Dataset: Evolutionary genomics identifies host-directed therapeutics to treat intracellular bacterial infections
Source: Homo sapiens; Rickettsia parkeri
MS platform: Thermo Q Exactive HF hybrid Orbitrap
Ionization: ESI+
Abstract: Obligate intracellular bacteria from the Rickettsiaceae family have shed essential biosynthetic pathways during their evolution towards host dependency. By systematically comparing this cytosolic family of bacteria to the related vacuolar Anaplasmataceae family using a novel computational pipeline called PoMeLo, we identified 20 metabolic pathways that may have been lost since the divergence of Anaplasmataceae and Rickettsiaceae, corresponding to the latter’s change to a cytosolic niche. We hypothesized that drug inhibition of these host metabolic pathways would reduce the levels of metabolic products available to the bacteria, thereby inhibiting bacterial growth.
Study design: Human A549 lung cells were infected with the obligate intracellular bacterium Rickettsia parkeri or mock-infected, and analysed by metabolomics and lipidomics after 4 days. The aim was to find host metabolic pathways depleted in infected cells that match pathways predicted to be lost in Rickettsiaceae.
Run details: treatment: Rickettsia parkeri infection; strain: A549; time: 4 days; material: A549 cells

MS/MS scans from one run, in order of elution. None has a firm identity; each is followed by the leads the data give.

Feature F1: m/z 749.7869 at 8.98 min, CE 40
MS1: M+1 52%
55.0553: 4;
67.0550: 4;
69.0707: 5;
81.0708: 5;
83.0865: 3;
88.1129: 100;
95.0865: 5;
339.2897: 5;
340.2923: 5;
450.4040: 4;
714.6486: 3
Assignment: Ranked ion formulas (unconfirmed): C49H101N2O2+ 0.55. If C49H101N2O2+: assigned ions: 95.0865 C7H11+, 88.1129 C5H14N+, 81.0708 C6H9+, 69.0707 C5H9+, 67.0550 C5H7+. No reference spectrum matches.

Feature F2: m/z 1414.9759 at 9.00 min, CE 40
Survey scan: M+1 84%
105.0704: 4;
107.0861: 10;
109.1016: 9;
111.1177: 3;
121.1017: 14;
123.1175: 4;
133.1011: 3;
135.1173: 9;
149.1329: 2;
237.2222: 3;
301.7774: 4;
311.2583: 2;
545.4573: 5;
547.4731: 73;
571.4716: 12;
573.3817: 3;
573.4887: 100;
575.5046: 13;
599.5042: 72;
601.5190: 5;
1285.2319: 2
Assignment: Best ion formula, uncertain: C77H142NO17P2+. Some main peaks are unassigned, so the spectrum may be mixed.

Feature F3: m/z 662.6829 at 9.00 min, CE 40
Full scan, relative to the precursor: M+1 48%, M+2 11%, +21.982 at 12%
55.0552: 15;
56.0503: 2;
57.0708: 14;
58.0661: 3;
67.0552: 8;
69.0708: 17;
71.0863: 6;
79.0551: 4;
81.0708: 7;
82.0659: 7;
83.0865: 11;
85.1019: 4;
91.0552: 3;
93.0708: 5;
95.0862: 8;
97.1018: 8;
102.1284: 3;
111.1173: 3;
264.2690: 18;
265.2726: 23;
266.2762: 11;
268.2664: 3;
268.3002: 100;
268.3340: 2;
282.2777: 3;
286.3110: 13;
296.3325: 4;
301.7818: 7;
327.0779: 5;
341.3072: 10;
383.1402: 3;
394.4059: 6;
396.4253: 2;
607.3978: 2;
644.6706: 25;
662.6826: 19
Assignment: Ion formula C44H88NO2+; adduct and structure open.

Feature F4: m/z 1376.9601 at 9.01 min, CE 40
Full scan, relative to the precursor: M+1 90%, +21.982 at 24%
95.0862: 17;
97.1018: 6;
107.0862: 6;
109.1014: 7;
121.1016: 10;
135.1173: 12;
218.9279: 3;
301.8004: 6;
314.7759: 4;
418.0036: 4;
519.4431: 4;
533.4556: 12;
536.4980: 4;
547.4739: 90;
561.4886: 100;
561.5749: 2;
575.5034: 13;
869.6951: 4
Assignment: Fragments with one fitting formula: 135.1173 C10H15+, 121.1016 C9H13+, 109.1014 C8H13+, 107.0862 C8H11+, 97.1018 C7H13+, 95.0862 C7H11+. No confident formula. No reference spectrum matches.

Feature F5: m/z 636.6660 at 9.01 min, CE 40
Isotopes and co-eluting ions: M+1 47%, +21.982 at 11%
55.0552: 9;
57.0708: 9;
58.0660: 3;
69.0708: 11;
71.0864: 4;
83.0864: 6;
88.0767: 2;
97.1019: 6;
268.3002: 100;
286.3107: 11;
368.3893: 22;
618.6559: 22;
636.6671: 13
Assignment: Ion formula C42H86NO2+; adduct and structure open.

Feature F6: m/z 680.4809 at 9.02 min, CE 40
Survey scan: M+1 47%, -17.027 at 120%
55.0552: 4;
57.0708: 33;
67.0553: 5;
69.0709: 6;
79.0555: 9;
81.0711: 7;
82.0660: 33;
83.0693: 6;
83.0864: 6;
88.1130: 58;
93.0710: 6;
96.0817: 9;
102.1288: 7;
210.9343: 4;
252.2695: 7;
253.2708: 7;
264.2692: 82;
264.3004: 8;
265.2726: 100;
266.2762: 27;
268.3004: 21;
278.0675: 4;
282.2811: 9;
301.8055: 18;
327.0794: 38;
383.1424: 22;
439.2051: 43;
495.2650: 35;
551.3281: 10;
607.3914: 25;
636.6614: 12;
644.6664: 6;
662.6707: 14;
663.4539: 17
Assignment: Best ion formula, uncertain: C42H67NO4P+.

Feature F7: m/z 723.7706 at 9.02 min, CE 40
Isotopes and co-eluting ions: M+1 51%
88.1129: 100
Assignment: Fragments with one fitting formula: 88.1129 C5H14N+. Ranked ion formulas (unconfirmed): C47H99N2O2+ 0.72. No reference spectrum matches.

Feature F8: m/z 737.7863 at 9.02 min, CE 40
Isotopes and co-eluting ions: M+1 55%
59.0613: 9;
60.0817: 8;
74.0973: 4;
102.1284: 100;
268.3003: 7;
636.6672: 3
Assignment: Ranked ion formulas (unconfirmed): C48H101N2O2+ 0.70. If C48H101N2O2+: fragments: 102.1284 C6H16N+, 74.0973 C4H12N+, 60.0817 C3H10N+, 59.0613 C2H7N2+. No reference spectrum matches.

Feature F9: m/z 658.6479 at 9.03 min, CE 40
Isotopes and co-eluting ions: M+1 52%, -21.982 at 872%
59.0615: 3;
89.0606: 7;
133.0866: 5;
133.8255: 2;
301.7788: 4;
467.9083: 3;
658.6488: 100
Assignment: Ion formula C42H85NNaO2+; adduct and structure open. Another ion of the same compound would help confirm this.

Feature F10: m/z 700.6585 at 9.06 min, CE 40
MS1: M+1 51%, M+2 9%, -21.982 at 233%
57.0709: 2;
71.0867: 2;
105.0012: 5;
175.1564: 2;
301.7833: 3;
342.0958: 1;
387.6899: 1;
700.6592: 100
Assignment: Ion formula C44H87NNaO3+; adduct and structure open. Another ion of the same compound would help confirm this.

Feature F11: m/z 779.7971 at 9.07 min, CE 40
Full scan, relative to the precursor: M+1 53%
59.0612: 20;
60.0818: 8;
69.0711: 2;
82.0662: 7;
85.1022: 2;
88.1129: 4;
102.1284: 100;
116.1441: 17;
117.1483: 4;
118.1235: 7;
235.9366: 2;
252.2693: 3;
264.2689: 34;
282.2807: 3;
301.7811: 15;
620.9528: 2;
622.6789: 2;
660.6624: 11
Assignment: Fragments with one fitting formula: 118.1235 C6H16NO+, 116.1441 C7H18N+, 102.1284 C6H16N+, 82.0662 C5H8N+, 59.0612 C2H7N2+. No confident formula. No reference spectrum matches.

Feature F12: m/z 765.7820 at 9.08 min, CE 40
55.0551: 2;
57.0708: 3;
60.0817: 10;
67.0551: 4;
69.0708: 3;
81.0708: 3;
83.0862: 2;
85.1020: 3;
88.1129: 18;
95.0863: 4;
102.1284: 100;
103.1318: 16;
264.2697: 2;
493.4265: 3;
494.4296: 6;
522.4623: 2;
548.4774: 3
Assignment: Fragments with one fitting formula: 102.1284 C6H16N+, 88.1129 C5H14N+. No confident formula. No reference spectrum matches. The spectrum may be mixed.

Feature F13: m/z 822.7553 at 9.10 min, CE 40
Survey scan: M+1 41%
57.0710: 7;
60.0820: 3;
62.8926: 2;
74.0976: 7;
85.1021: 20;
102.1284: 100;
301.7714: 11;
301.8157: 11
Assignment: Best ion formula, uncertain: C51H100NO6+.
Fragment ions: 57.0710 = C4H9+ | 85.1021 = C6H13+

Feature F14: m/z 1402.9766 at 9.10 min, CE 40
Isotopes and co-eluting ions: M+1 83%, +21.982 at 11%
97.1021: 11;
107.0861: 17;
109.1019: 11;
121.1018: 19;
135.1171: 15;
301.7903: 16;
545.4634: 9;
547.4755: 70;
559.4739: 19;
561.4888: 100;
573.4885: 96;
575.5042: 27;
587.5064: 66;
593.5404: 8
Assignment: Fragments with one fitting formula: 121.1018 C9H13+, 109.1019 C8H13+, 107.0861 C8H11+, 97.1021 C7H13+. No confident formula. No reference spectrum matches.

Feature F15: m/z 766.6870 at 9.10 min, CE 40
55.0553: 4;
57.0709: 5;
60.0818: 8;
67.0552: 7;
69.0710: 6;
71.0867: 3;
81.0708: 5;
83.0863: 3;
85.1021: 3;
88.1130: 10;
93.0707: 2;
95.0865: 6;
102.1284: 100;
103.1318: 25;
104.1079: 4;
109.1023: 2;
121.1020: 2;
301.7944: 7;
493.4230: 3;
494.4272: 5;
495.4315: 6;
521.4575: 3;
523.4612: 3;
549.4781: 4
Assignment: Fragments with one fitting formula: 102.1284 C6H16N+, 95.0865 C7H11+, 88.1130 C5H14N+. No confident formula. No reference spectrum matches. The spectrum may be mixed.

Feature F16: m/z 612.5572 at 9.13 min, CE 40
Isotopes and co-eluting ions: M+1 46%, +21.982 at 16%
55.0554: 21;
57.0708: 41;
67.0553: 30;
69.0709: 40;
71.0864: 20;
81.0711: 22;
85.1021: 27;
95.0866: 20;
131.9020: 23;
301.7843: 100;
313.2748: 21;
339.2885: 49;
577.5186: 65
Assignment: Ion formula C37H74NO5+; adduct and structure open. Likely class: Glycerolipids.
Fragment ions: 55.0554 = C4H7+ | 57.0708 = C4H9+ | 67.0553 = C5H7+ | 69.0709 = C5H9+ | 71.0864 = C5H11+ | 81.0711 = C6H9+ | 85.1021 = C6H13+ | 95.0866 = C7H11+ | 313.2748 = C19H37O3+
